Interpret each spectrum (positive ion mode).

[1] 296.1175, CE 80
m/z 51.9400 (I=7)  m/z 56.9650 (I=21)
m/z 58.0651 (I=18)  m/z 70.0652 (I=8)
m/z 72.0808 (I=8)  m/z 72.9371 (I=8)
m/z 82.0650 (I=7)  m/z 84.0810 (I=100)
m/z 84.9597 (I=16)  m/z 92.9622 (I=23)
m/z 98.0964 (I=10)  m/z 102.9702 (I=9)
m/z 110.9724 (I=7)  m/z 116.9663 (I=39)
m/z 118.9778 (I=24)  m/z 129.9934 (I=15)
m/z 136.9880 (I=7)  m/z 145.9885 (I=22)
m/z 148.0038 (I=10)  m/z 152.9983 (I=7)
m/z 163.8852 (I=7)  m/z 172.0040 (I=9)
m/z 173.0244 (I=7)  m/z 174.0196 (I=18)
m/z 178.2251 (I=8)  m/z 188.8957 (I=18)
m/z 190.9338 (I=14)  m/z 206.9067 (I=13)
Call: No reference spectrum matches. No formula scored well. By mass alone: 98.0964 C6H12N+, 84.0810 C5H10N+, 82.0650 C5H8N+, 72.0808 C4H10N+, 70.0652 C4H8N+, 58.0651 C3H8N+. Commonly read as 84.0810 (lysine or pipecolate immonium), though other structures fit.

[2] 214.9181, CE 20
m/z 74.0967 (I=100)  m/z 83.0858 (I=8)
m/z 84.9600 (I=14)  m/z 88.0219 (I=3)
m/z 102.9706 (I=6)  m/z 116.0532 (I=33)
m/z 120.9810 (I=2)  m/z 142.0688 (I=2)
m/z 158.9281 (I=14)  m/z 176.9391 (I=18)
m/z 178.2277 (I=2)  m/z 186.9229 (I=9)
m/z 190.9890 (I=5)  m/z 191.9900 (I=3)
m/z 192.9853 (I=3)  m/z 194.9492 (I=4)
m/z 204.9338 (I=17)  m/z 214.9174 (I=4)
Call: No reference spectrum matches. No formula scored well.

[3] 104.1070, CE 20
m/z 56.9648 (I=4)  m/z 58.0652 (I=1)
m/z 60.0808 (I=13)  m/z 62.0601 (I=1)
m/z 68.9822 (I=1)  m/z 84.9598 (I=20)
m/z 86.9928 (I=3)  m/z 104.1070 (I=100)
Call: Tentative composition C5H14NO+.

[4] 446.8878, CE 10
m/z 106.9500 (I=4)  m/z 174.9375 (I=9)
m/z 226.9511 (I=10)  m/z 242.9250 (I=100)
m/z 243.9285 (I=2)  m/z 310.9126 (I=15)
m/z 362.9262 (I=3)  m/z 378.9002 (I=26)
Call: Likely inorganic or metal-containing ion. Confidence 0.80.

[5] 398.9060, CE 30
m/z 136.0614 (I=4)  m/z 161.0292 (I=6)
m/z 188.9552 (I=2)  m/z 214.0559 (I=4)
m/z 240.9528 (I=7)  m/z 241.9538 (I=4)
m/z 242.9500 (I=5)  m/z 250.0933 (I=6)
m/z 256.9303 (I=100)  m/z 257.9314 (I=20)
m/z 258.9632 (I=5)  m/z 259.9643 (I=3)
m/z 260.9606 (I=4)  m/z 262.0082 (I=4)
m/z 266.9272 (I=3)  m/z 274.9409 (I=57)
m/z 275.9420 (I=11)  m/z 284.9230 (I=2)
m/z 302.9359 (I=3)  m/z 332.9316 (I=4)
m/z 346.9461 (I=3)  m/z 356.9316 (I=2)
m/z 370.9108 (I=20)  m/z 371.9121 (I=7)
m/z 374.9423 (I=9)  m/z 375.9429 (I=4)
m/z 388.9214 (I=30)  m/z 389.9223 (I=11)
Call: Likely inorganic or metal-containing ion. Confidence 0.80.

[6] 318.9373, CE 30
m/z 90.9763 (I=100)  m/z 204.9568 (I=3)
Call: Likely inorganic or metal-containing ion. Confidence 0.80.

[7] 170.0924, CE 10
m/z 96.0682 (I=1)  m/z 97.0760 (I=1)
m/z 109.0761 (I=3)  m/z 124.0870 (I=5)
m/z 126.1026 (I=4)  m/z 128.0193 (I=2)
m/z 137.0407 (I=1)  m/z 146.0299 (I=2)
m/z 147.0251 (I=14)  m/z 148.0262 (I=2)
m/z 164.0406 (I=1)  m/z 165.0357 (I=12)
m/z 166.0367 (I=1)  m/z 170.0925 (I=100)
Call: Ion C7H12N3O2+, likely [M+H]+ of C7H11N3O2; structure open.

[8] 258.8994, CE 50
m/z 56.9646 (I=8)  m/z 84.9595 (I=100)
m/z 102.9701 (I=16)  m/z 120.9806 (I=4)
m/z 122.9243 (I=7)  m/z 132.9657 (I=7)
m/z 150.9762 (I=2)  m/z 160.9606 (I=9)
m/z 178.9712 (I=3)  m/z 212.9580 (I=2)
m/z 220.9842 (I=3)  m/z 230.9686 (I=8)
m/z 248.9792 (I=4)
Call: Likely inorganic or metal-containing ion. Confidence 0.65.

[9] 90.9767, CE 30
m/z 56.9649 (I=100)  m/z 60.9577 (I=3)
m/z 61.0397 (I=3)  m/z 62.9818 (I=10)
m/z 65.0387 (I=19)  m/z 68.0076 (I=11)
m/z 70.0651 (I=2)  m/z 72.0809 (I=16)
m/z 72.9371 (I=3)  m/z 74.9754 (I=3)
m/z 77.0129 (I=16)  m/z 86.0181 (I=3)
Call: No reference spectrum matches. No formula scored well.

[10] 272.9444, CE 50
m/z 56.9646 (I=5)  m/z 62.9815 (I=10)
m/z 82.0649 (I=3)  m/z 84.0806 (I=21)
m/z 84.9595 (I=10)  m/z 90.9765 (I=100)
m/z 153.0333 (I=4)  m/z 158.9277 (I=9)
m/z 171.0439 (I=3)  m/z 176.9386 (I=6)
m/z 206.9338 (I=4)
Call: Likely inorganic or metal-containing ion. Confidence 0.80.

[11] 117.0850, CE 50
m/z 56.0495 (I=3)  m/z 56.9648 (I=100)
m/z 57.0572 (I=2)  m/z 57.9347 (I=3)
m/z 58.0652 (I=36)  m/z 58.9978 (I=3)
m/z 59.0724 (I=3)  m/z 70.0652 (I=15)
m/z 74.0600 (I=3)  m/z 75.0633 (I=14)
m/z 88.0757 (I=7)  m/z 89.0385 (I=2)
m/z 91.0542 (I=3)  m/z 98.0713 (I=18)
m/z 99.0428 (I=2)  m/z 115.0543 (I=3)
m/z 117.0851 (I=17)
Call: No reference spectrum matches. No formula scored well.

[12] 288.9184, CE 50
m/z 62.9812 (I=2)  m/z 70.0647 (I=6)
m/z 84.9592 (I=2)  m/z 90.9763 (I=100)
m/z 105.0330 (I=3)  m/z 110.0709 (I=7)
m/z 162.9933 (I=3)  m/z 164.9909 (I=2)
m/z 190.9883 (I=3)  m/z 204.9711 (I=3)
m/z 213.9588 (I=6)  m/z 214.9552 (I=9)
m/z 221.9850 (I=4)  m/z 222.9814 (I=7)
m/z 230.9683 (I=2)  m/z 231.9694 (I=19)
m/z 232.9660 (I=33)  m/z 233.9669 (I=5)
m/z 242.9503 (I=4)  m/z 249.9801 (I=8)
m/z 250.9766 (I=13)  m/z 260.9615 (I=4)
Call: Likely inorganic or metal-containing ion. Confidence 0.65.

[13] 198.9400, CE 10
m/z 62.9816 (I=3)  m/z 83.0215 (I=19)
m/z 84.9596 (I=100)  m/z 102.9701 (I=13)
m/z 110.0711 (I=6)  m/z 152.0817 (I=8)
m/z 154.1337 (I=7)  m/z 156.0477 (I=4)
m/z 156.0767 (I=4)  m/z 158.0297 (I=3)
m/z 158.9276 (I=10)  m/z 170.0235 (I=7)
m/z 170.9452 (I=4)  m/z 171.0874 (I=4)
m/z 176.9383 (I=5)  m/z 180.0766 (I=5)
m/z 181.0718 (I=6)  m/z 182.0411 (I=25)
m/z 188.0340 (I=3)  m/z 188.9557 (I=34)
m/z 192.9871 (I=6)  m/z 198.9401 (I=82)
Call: Likely inorganic or metal-containing ion. This scan alone may not settle the call. Confidence 0.78.

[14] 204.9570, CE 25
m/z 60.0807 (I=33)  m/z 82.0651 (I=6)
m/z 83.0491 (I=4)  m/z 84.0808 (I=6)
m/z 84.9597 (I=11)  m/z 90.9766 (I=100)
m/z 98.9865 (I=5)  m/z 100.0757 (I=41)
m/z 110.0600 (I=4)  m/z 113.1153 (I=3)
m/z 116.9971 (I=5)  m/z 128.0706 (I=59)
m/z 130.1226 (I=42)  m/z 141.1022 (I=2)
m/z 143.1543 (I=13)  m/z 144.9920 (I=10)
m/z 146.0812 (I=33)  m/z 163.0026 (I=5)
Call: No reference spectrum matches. No formula scored well.

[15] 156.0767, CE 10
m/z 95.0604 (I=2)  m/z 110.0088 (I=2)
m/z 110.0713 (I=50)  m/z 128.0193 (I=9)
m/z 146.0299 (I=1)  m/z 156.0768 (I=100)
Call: Tentatively histidine, NC(Cc1c[nH]cn1)C(=O)O (C6H9N3O2, [M+H]+). Confidence 0.61.
Possible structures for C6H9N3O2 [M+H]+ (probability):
  61% histidine, NC(Cc1c[nH]cn1)C(=O)O
  39% something else
Peak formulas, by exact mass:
  110.0713 C5H8N3+ (loss of CH2O2)
  156.0768 C6H10N3O2+ (precursor)

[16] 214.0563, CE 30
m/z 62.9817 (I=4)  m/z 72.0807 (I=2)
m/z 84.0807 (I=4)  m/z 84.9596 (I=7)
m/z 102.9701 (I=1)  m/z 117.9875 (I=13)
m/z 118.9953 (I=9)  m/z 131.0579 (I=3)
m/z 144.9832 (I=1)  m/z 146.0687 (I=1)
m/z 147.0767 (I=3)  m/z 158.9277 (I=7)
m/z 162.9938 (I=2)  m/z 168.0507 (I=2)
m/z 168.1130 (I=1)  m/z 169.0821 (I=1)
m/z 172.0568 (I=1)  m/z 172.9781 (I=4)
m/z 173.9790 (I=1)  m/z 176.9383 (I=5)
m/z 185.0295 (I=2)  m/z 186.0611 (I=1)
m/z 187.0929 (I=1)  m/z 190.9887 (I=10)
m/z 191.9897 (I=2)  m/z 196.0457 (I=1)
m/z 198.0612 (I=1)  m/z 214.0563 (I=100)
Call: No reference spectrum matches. No formula scored well. Mass differences fit CH2O2 to 168.0507. By mass alone: 147.0767 C5H11N2O3+.

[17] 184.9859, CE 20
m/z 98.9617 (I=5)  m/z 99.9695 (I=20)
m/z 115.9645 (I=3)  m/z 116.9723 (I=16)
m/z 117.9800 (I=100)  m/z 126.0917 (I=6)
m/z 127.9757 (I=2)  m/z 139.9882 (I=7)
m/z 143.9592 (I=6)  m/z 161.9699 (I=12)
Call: Likely inorganic or metal-containing ion. Confidence 0.80.

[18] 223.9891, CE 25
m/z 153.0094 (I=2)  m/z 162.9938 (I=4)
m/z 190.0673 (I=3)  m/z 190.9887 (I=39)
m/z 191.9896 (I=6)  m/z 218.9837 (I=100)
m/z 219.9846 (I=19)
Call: Likely metal adduct ion. Confidence 0.58.

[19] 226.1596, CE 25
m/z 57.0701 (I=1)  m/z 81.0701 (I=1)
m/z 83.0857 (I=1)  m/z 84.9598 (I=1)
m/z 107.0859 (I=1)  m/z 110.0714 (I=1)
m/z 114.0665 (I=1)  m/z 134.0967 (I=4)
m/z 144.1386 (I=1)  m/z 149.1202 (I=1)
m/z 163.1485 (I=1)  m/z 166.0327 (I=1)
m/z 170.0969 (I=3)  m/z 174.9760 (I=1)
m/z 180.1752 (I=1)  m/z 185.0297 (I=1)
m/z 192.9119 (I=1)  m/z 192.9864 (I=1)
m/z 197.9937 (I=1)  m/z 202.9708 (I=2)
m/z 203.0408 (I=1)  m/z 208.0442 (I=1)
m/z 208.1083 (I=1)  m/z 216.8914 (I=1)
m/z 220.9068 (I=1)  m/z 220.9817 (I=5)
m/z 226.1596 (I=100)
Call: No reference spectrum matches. No formula scored well. Mass differences fit C4H8 to 170.0969. By mass alone: 170.0969 C12H12N+, 134.0967 C9H12N+, 107.0859 C8H11+, 81.0701 C6H9+.

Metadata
Organism listed for the study: Homo sapiens
Dataset: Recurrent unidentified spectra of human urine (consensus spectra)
